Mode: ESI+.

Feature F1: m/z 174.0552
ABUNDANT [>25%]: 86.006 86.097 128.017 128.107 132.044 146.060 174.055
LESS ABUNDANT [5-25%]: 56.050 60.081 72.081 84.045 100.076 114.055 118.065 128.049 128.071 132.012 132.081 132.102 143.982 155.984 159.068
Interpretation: The ion is C10H8NO2+. Elutes at 109 s.

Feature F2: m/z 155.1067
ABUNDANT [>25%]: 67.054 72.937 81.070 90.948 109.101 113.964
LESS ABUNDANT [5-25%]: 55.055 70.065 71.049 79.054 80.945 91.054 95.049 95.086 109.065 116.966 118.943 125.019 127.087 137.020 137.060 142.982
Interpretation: Mass differences fit CH2O2 to 109.101, C2H6O to 109.065, C2H4O2 to 95.086. Fragments with one fitting formula: 127.087 C6H11N2O+, 109.101 C8H13+, 109.065 C7H9O+, 95.086 C7H11+, 95.049 C6H7O+, 81.070 C6H9+, 79.054 C6H7+, 71.049 C4H7O+, 67.054 C5H7+, 55.055 C4H7+. No formula scored well. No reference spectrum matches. Elutes at 113 s.

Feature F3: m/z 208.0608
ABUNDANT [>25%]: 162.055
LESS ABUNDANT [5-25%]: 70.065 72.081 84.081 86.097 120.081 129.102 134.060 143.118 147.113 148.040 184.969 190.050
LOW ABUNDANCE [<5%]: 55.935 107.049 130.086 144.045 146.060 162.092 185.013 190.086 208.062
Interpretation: Ion C10H10NO4+, likely [M+H]+ of C10H9NO4; structure open. Confidence 0.90. Elutes at 106 s.
Peak formulas, by exact mass: 120.081 C8H10N+ (loss of C2O4) | 134.060 C8H8NO+ (loss of C2H2O3) | 148.040 C8H6NO2+ (loss of C2H4O2) | 162.055 C9H8NO2+ (loss of CH2O2) | 190.050 C10H8NO3+ (loss of H2O) | 208.062 C10H10NO4+ precursor
Possible structures for C10H9NO4 [M+H]+ (probability): 2-(6-hydroxy-2-oxo-1,3-dihydroindol-3-yl)acetic acid, O=C(O)CC1C(=O)Nc2cc(O)ccc21 23% | 2-(5-hydroxy-2-oxo-1,3-dihydroindol-3-yl)acetic acid, O=C(O)CC1C(=O)Nc2ccc(O)cc21 (in silico) 8% | none of these 69%

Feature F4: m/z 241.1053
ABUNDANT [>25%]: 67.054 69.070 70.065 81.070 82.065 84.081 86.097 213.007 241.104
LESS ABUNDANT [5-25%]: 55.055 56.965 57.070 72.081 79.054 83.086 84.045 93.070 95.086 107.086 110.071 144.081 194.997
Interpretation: Fragments with one fitting formula: 144.081 C10H10N+, 110.071 C5H8N3+, 107.086 C8H11+, 95.086 C7H11+, 93.070 C7H9+, 86.097 C5H12N+, 84.081 C5H10N+, 84.045 C4H6NO+, 83.086 C6H11+, 82.065 C5H8N+, 81.070 C6H9+, 79.054 C6H7+, 72.081 C4H10N+, 70.065 C4H8N+, 69.070 C5H9+, 67.054 C5H7+, 57.070 C4H9+, 55.055 C4H7+. No formula scored well. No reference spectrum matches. Elutes at 106 s.

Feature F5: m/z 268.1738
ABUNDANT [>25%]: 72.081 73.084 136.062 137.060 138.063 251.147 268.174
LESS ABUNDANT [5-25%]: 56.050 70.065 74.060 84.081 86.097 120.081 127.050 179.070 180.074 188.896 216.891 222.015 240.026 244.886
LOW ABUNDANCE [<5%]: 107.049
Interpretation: The ion is C14H23N2O3+. The selected precursor is its M+1 isotope peak. Elutes at 113 s.

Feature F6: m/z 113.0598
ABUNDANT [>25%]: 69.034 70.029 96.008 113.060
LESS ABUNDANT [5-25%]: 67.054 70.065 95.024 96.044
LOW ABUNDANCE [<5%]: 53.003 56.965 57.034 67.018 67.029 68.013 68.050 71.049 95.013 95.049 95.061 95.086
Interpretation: Ion formula probably C6H9O2+. May be an in-source fragment. Elutes at 112 s.

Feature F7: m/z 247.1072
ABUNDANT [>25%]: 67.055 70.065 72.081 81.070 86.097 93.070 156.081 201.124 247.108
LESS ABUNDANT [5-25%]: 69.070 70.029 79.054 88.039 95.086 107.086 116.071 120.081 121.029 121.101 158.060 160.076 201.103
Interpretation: The ion is C13H15N2O3+. Confidence 0.99. Elutes at 111 s.
Peak formulas, by exact mass: 67.055 C5H7+ | 69.070 C5H9+ | 70.029 C3H4NO+ | 70.065 C4H8N+ | 72.081 C4H10N+ | 79.054 C6H7+ | 81.070 C6H9+ | 88.039 C3H6NO2+ | 93.070 C7H9+ | 95.086 C7H11+ | 107.086 C8H11+ | 116.071 C5H10NO2+ | 120.081 C8H10N+ | 121.029 C7H5O2+ | 121.101 C9H13+ | 156.081 C11H10N+ (loss of C2H5NO3) | 158.060 C10H8NO+ (loss of C3H7NO2) | 160.076 C10H10NO+ (loss of C3H5NO2) | 201.103 C12H13N2O+ (loss of CH2O2) | 247.108 C13H15N2O3+ precursor

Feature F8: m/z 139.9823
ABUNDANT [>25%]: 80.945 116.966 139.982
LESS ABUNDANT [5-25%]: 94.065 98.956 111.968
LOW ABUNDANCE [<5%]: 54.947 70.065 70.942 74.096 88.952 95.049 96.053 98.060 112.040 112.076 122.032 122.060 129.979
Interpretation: Likely inorganic or metal-containing ion. Confidence 0.80. Elutes at 114 s.

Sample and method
Species: Mus musculus
Acquired on: Q Exactive
This injection: treatment: uninfected control; material: colon contents; time: 12 days post infection; method: reverse phase C8, positive ESI, Q Exactive Plus, ddMS2
Title: Mice GIMap Large-Intestine Positive
Accession: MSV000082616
